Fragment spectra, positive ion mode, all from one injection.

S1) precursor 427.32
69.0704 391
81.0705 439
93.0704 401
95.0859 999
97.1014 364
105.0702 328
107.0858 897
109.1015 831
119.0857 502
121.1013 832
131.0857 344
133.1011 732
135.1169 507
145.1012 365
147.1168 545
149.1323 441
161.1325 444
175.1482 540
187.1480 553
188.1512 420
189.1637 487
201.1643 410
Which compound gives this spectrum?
Low-mass fragments fit 131.0857 C10H11+, 119.0857 C9H11+, 109.1015 C8H13+, 107.0858 C8H11+, 105.0702 C8H9+, 97.1014 C7H13+, 95.0859 C7H11+, 93.0704 C7H9+, 81.0705 C6H9+, 69.0704 C5H9+. Eluted at 5.7 min.

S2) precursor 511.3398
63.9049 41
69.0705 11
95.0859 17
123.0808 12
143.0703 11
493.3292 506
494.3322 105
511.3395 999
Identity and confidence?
Unknown. Eluted at 5.7 min.

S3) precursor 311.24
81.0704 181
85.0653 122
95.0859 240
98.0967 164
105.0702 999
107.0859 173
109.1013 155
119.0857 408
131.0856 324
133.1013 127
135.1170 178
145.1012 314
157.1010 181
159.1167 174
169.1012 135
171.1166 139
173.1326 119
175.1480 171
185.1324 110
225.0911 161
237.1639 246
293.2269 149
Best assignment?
Low-mass fragments fit 109.1013 C8H13+, 107.0859 C8H11+, 105.0702 C8H9+, 98.0967 C6H12N+, 95.0859 C7H11+, 85.0653 C5H9O+, 81.0704 C6H9+. Eluted at 5.7 min.

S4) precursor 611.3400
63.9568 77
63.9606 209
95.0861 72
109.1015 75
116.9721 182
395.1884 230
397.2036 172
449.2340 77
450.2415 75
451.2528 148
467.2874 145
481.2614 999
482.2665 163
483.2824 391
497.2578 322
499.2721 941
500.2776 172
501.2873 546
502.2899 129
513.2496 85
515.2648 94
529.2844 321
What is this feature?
Low-mass fragments fit 109.1015 C8H13+, 95.0861 C7H11+. Eluted at 5.8 min.

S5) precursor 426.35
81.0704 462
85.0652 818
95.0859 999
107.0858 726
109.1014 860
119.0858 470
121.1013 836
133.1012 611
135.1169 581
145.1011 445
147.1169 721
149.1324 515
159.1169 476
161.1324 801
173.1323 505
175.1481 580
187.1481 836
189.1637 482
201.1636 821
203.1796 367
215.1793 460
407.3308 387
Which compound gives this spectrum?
Low-mass fragments fit 119.0858 C9H11+, 109.1014 C8H13+, 107.0858 C8H11+, 95.0859 C7H11+, 85.0652 C5H9O+, 81.0704 C6H9+. Eluted at 5.9 min.

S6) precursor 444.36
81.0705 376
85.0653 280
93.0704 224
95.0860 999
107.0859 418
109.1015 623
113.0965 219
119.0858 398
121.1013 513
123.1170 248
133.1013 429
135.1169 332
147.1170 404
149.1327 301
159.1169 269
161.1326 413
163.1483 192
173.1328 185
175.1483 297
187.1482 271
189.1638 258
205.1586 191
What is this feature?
Low-mass fragments fit 119.0858 C9H11+, 113.0965 C7H13O+, 109.1015 C8H13+, 107.0859 C8H11+, 95.0860 C7H11+, 93.0704 C7H9+, 85.0653 C5H9O+, 81.0705 C6H9+. Eluted at 5.9 min.

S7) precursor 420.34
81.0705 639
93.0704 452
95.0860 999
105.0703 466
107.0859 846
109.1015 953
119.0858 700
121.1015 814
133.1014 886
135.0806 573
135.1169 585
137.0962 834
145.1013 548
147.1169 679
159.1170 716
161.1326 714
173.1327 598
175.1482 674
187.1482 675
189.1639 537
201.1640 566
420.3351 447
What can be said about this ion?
Low-mass fragments fit 137.0962 C9H13O+, 135.0806 C9H11O+, 119.0858 C9H11+, 109.1015 C8H13+, 107.0859 C8H11+, 105.0703 C8H9+, 95.0860 C7H11+, 93.0704 C7H9+, 81.0705 C6H9+. Eluted at 5.9 min.

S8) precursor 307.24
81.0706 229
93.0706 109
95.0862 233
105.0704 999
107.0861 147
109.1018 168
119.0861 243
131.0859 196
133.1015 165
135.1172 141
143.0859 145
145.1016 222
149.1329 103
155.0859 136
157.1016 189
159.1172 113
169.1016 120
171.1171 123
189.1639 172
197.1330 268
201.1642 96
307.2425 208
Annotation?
Low-mass fragments fit 171.1171 C13H15+, 157.1016 C12H13+, 143.0859 C11H11+, 131.0859 C10H11+, 119.0861 C9H11+, 109.1018 C8H13+, 107.0861 C8H11+, 105.0704 C8H9+, 95.0862 C7H11+, 93.0706 C7H9+, 81.0706 C6H9+. Eluted at 5.9 min.

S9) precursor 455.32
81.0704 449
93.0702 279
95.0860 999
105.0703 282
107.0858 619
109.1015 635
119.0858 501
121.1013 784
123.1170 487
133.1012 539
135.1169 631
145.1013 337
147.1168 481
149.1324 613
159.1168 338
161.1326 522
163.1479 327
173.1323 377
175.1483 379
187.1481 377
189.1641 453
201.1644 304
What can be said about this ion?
Low-mass fragments fit 119.0858 C9H11+, 109.1015 C8H13+, 107.0858 C8H11+, 105.0703 C8H9+, 95.0860 C7H11+, 93.0702 C7H9+, 81.0704 C6H9+. Eluted at 6.0 min.

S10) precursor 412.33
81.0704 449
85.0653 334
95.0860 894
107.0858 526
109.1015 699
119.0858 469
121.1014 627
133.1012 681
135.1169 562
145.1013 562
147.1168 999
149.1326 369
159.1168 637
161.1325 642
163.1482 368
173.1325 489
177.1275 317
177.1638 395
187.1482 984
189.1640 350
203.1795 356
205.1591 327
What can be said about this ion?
Tentative composition C28H43O2+. The selected precursor is its M+1 isotope peak. Eluted at 6.1 min.

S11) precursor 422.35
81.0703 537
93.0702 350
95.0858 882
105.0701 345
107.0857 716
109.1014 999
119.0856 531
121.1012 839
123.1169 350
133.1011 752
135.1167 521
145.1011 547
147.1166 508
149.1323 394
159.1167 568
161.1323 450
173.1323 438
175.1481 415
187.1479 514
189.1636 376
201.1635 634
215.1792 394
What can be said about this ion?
Low-mass fragments fit 119.0856 C9H11+, 109.1014 C8H13+, 107.0857 C8H11+, 105.0701 C8H9+, 95.0858 C7H11+, 93.0702 C7H9+, 81.0703 C6H9+. Eluted at 6.1 min.

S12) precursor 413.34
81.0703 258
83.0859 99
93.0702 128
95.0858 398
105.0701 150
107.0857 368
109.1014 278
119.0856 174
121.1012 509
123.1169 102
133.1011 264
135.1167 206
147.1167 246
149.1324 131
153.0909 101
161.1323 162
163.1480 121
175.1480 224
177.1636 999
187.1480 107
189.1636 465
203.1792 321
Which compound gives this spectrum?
Low-mass fragments fit 119.0856 C9H11+, 109.1014 C8H13+, 107.0857 C8H11+, 105.0701 C8H9+, 95.0858 C7H11+, 93.0702 C7H9+, 83.0859 C6H11+, 81.0703 C6H9+. Eluted at 6.1 min.

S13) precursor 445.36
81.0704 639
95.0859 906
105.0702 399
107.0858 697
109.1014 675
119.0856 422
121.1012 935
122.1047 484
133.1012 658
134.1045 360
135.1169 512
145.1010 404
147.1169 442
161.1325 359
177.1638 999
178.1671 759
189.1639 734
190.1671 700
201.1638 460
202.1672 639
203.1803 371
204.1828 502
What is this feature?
Low-mass fragments fit 119.0856 C9H11+, 109.1014 C8H13+, 107.0858 C8H11+, 105.0702 C8H9+, 95.0859 C7H11+, 81.0704 C6H9+. Eluted at 6.1 min.

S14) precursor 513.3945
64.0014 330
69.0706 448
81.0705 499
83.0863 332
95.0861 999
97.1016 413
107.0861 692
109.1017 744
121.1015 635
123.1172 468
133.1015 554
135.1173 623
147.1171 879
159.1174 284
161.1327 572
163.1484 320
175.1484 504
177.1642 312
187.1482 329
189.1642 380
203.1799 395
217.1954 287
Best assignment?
Low-mass fragments fit 109.1017 C8H13+, 107.0861 C8H11+, 97.1016 C7H13+, 95.0861 C7H11+, 83.0863 C6H11+, 81.0705 C6H9+, 69.0706 C5H9+. Eluted at 6.1 min.

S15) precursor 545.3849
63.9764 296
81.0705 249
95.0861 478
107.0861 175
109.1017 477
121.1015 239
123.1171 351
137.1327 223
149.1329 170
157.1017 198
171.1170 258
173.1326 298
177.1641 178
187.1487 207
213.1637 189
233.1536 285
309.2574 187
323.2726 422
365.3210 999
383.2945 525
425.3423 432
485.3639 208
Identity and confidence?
Low-mass fragments fit 171.1170 C13H15+, 157.1017 C12H13+, 137.1327 C10H17+, 109.1017 C8H13+, 107.0861 C8H11+, 95.0861 C7H11+, 81.0705 C6H9+. Eluted at 6.1 min.

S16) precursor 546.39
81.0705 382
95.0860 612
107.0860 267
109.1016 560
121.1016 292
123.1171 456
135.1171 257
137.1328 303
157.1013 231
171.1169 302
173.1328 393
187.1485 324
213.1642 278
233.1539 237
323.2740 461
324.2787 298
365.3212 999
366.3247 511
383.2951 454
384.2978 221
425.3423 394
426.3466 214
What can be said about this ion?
Low-mass fragments fit 171.1169 C13H15+, 157.1013 C12H13+, 137.1328 C10H17+, 109.1016 C8H13+, 107.0860 C8H11+, 95.0860 C7H11+, 81.0705 C6H9+. Eluted at 6.1 min.

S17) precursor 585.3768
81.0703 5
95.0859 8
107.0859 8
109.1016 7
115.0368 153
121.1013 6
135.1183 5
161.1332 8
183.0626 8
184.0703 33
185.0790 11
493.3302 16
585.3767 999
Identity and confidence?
Low-mass fragments fit 107.0859 C8H11+. Eluted at 6.1 min.

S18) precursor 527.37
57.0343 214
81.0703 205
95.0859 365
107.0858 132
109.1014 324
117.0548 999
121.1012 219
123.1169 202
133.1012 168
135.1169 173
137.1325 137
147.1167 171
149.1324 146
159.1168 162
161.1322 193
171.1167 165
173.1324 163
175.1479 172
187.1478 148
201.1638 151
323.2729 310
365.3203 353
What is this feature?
Low-mass fragments fit 171.1167 C13H15+, 137.1325 C10H17+, 117.0548 C5H9O3+, 109.1014 C8H13+, 107.0858 C8H11+, 95.0859 C7H11+, 81.0703 C6H9+, 57.0343 C3H5O+. Eluted at 6.2 min.

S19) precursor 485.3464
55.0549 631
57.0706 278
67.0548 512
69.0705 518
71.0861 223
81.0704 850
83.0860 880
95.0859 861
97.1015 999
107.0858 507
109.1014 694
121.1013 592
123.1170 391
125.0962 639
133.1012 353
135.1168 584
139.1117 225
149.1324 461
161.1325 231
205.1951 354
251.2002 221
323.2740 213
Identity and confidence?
Low-mass fragments fit 125.0962 C8H13O+, 109.1014 C8H13+, 107.0858 C8H11+, 97.1015 C7H13+, 95.0859 C7H11+, 83.0860 C6H11+, 81.0704 C6H9+, 71.0861 C5H11+, 69.0705 C5H9+, 67.0548 C5H7+, 57.0706 C4H9+, 55.0549 C4H7+. Eluted at 6.2 min.

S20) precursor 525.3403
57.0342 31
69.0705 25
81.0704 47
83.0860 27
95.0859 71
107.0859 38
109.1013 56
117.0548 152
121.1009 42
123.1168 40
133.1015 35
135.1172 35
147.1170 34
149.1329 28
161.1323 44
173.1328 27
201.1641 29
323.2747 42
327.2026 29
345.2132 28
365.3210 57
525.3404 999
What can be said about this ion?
Low-mass fragments fit 117.0548 C5H9O3+, 109.1013 C8H13+, 107.0859 C8H11+, 95.0859 C7H11+, 83.0860 C6H11+, 81.0704 C6H9+, 69.0705 C5H9+, 57.0342 C3H5O+. Eluted at 6.2 min.

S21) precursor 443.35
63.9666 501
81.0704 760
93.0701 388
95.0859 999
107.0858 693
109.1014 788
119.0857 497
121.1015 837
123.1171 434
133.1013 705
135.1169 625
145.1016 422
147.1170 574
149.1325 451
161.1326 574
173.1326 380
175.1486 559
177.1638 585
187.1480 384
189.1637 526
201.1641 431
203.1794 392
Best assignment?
Low-mass fragments fit 119.0857 C9H11+, 109.1014 C8H13+, 107.0858 C8H11+, 95.0859 C7H11+, 93.0701 C7H9+, 81.0704 C6H9+. Eluted at 6.2 min.

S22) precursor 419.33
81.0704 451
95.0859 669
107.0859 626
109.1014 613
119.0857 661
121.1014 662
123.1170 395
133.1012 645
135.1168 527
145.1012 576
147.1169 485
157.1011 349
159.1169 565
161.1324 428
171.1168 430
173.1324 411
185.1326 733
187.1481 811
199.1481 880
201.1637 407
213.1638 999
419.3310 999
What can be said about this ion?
Low-mass fragments fit 171.1168 C13H15+, 157.1011 C12H13+, 119.0857 C9H11+, 109.1014 C8H13+, 107.0859 C8H11+, 95.0859 C7H11+, 81.0704 C6H9+. Eluted at 6.2 min.

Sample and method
Source: Euphorbiaceae
Mass spectrometer: Q-Exactive Plus
Study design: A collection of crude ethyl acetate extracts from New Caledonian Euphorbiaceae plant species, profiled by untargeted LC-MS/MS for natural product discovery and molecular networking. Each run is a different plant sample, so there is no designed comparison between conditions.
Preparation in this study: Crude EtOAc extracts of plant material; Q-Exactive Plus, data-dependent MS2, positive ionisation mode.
Extract: ethyl acetate
Material: plant crude extract
Setting: New Caledonia
Method: Q-Exactive Plus, ddMS2, positive mode
Data set: New Caledonian Euphorbiaceae part1
